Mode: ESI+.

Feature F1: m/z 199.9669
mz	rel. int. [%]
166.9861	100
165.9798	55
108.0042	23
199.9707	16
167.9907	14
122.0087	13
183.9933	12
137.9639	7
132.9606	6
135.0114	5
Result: Ion formula probably C7H6NS3+. This scan alone may not settle the call. Estimated probability 0.68. Eluted at 487 s.
Peak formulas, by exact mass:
  166.9861 C7H5NS2+•
  108.0042 C6H4S+•

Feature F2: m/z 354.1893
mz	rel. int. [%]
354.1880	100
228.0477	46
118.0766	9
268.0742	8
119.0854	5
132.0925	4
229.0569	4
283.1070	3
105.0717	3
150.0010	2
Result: Low-mass fragments fit 119.0854 C9H11+. Candidate ion formulas, none certain: C22H28NOS+ (score 0.17, explains 51%). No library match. Eluted at 496 s.

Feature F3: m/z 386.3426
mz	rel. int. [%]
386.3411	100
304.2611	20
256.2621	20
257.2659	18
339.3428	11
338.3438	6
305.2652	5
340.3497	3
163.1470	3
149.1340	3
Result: Ion formula probably C26H44NO+. Eluted at 498 s.

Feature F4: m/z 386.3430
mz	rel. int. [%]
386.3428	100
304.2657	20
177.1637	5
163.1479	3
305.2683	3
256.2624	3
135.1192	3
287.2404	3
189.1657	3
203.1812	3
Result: Ion formula probably C26H44NO+. Estimated probability 0.68. Eluted at 501 s.
Structure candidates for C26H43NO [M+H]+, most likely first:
  C=C1CCC2C(CC)(CCC3C(C)(C(=O)NC4CCCCC4)CCCC23C)C1: 0.14
  C=CC1(C)CCC2C(CCC3C(C)(C(=O)NC4CCCCC4)CCCC23C)C1: 0.04
  CC(C)CCCCC1CCC2C3CC=C4CC(N=O)CCC4(C)C3CCC12C: 0.03
  not listed: 0.79
Peak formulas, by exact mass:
  386.3428 C26H44NO+ precursor
  304.2657 C20H34NO+ loss of C6H10
  256.2624 C16H34NO+
  203.1812 C15H23+
  177.1637 C13H21+
  163.1479 C12H19+

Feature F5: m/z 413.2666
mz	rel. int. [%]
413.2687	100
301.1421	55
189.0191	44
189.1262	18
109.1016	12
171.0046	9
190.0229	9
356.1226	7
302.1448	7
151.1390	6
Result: Tentatively Dioctyl Phthalate, CCCCCCCCOC(=O)c1ccccc1C(=O)OCCCCCCCC or a related isomer (C24H38O4, [M+Na]+). Likely class: Benzene and substituted derivatives. Estimated probability 0.65. Eluted at 508 s.
Structure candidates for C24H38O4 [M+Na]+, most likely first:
  Dioctyl Phthalate, CCCCCCCCOC(=O)c1ccccc1C(=O)OCCCCCCCC: 0.32
  Diisooctyl phthalate, CC(C)CCCCCOC(=O)c1ccccc1C(=O)OCCCCCC(C)C: 0.22
  not listed: 0.46
Peak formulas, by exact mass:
  413.2687 C24H38NaO4+ precursor
  301.1421 C16H22NaO4+
  109.1016 C8H13+

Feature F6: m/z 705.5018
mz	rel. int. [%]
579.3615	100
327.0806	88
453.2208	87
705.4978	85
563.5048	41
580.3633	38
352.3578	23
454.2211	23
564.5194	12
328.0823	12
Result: No formula scored well. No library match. Eluted at 516 s.

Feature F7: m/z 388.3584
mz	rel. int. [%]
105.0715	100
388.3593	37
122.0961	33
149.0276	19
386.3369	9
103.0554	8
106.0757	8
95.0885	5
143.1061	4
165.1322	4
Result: Composition C26H46NO+; not identified further. This scan alone may not settle the call. Much of the strong signal is not assigned to this ion. Eluted at 517 s.

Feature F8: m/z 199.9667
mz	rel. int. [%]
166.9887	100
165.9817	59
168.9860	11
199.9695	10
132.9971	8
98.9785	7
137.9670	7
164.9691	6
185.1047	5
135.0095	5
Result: Ion formula probably C7H6NS3+. This scan alone may not settle the call. Much of the strong signal is not assigned to this ion. Eluted at 518 s.

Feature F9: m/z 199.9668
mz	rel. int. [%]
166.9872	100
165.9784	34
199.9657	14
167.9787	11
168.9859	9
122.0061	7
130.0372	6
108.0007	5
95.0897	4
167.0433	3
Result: Ion formula probably C7H6NS3+. This scan alone may not settle the call. Estimated probability 0.70. Eluted at 519 s.
Peak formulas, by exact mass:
  199.9657 C7H6NS3+ precursor
  166.9872 C7H5NS2+•
  165.9784 C7H4NS2+ loss of H2S
  122.0061 C6H4NS+ loss of CH2S2

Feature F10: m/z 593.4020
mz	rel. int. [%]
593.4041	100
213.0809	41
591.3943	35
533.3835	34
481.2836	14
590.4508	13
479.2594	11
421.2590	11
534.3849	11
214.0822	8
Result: Ion formula probably C32H58NaO8+. This scan alone may not settle the call. Eluted at 524 s.

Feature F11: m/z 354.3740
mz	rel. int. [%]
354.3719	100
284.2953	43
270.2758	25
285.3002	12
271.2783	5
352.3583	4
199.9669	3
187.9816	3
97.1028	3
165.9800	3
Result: [M+H]+ of C23H47NO; probably amylamine-C18:0, CCCCCCCCCCCCCCCCCC(=O)NCCCCC or a near isomer. Eluted at 526 s.

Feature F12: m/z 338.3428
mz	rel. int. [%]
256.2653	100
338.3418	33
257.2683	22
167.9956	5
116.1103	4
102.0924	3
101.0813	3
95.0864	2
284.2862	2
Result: Tentatively N-cyclohexylhexadecanamide, CCCCCCCCCCCCCCCC(=O)NC1CCCCC1 or a related isomer (C22H43NO, [M+H]+). This scan alone may not settle the call. Estimated probability 0.67. Eluted at 531 s.
Structure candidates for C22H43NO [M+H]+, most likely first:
  N-cyclohexylhexadecanamide, CCCCCCCCCCCCCCCC(=O)NC1CCCCC1: 0.67
  not listed: 0.33
Peak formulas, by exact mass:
  338.3418 C22H44NO+ precursor
  256.2653 C16H34NO+ loss of C6H10

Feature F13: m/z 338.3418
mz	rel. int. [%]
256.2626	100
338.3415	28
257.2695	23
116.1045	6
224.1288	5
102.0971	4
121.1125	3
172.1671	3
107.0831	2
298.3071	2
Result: Tentatively N-cyclohexylhexadecanamide, CCCCCCCCCCCCCCCC(=O)NC1CCCCC1 or a related isomer (C22H43NO, [M+H]+). This scan alone may not settle the call. Estimated probability 0.67. Eluted at 532 s.
Structure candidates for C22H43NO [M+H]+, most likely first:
  N-cyclohexylhexadecanamide, CCCCCCCCCCCCCCCC(=O)NC1CCCCC1: 0.67
  not listed: 0.33
Peak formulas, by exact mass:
  338.3415 C22H44NO+ precursor
  256.2626 C16H34NO+ loss of C6H10

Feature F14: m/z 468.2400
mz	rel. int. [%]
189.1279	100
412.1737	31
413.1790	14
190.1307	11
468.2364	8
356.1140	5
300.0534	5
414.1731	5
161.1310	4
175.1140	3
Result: Ion formula probably C27H34NO6+. This scan alone may not settle the call. Estimated probability 0.55. Eluted at 533 s.
Peak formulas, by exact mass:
  468.2364 C27H34NO6+ precursor
  412.1737 C23H26NO6+ loss of C4H8
  356.1140 C19H18NO6+
  189.1279 C13H17O+

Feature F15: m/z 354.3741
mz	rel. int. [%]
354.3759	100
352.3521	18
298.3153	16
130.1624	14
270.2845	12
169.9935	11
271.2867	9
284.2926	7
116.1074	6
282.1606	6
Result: Ion formula probably C23H48NO+. This scan alone may not settle the call. Eluted at 538 s.

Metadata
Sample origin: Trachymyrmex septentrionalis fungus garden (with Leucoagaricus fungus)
MS platform: maXis
Latitude and longitude as deposited: 34.68 N, 78.60 W
Extract: dichloromethane-methanol 2:1
Method: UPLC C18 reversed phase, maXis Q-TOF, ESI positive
Material: fungus garden
Health: healthy
Setting: North Carolina (colony collection site)
Title: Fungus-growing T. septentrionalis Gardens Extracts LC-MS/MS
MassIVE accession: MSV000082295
